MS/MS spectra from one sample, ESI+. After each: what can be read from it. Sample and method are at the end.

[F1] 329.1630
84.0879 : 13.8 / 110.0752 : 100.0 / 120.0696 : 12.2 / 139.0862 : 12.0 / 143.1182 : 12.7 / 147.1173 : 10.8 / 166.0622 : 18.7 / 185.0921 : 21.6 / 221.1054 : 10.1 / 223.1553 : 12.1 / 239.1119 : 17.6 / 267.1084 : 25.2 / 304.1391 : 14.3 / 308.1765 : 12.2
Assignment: Fragments with one fitting formula: 147.1173 C11H15+, 143.1182 C7H15N2O+. No formula scored well. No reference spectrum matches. Retention 1.6 min.

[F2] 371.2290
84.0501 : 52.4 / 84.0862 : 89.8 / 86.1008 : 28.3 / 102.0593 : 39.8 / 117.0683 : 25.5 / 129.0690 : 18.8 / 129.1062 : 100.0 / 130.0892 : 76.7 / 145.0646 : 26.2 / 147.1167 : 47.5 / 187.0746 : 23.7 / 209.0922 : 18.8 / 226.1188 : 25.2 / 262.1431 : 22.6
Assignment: Fragments with one fitting formula: 147.1167 C11H15+. No formula scored well. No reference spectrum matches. Retention 1.8 min.

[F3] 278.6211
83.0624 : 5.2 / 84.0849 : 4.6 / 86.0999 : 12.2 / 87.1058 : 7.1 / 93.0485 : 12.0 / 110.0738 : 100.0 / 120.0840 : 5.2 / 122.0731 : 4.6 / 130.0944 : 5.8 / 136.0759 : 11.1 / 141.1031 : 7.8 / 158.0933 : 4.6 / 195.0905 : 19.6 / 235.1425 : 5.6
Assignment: No formula scored well. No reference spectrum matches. Retention 1.7 min.

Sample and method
Sample origin: Mus musculus
Mass spectrometer: maXis 4G
Sample metadata: material: ileum; extract: methanol-water (7:3); treatment: taurocholic acid gavage
Dataset: Bile acids gavage experiment
Repository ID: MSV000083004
